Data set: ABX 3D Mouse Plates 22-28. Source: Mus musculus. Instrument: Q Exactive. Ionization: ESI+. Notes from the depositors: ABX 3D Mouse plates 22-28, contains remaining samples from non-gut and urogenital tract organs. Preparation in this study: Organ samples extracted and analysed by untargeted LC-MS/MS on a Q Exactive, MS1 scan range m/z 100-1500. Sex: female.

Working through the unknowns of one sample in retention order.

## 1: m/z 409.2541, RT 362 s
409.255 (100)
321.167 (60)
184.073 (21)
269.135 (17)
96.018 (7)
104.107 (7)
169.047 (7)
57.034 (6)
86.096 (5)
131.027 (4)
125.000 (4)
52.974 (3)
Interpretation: Low-mass fragments fit 104.107 C5H14NO+, 86.096 C5H12N+, 57.034 C3H5O+.

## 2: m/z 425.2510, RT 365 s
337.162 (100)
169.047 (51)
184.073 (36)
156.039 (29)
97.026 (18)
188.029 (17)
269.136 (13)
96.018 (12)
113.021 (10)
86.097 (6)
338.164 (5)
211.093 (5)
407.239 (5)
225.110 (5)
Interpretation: Low-mass fragments fit 86.097 C5H12N+. Tentative formulas, best first: C21H38NaO7+ (84% of fragment height).

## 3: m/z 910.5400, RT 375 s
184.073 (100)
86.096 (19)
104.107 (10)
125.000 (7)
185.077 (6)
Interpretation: Low-mass fragments fit 104.107 C5H14NO+, 86.096 C5H12N+.

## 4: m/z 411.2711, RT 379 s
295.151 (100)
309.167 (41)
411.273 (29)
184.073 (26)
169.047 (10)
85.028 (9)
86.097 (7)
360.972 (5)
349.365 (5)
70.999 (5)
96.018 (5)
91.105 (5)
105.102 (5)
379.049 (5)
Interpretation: Low-mass fragments fit 86.097 C5H12N+, 85.028 C4H5O2+. Tentative formulas, best first: C21H40NaO6+ (61% of fragment height).

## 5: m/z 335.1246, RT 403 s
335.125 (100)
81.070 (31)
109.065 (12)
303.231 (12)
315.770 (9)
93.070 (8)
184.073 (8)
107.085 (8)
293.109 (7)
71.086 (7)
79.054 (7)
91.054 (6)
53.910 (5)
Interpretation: Ion formula probably C19H20NaO4+. This scan alone may not settle the call. Confidence 0.82.
Peaks:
335.125 C19H20NaO4+ precursor
184.073 C9H12O4+•
109.065 C7H9O+
107.085 C8H11+
93.070 C7H9+
91.054 C7H7+
81.070 C6H9+
79.054 C6H7+
71.086 C5H11+
Chance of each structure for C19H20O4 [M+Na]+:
8% O=C1CC(O)CCCCc2ccc(cc2)Oc2cc1ccc2O
3% O=C1CCCC(O)CCc2ccc(cc2)Oc2cc1ccc2O
89% something else

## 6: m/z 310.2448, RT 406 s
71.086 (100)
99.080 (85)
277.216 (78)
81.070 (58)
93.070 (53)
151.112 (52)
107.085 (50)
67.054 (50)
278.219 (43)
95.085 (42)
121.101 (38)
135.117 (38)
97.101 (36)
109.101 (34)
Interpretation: Neutral losses: CH4O to 278.219. Low-mass fragments fit 109.101 C8H13+, 107.085 C8H11+, 99.080 C6H11O+, 97.101 C7H13+, 95.085 C7H11+, 93.070 C7H9+, 81.070 C6H9+, 71.086 C5H11+, 67.054 C5H7+.

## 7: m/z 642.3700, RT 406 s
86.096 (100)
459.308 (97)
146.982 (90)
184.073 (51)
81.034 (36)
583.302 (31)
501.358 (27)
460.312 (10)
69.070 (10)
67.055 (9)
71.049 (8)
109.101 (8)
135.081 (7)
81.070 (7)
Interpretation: Ion formula probably C31H58NNaO9P+. Confidence 0.77.
Peaks:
146.982 C2H5NaO4P+
135.081 C9H11O+
109.101 C8H13+
86.096 C5H12N+
81.070 C6H9+
81.034 C5H5O+
71.049 C4H7O+
69.070 C5H9+
67.055 C5H7+

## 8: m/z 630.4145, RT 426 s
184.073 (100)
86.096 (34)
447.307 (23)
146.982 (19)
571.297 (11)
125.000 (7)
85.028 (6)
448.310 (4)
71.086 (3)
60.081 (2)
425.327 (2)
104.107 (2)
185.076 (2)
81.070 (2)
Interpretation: Low-mass fragments fit 86.096 C5H12N+, 85.028 C4H5O2+.
